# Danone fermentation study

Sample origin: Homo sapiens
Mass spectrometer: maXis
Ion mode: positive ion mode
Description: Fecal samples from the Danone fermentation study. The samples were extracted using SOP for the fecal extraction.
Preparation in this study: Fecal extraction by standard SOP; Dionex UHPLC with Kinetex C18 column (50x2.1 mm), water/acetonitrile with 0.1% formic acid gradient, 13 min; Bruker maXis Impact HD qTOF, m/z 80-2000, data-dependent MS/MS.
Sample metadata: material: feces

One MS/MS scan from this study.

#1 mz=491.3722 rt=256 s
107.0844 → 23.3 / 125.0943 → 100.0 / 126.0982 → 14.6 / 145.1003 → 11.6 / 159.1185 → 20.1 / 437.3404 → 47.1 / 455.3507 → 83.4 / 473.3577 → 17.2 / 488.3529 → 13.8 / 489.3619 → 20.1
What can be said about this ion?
The ion is C30H51O5+.
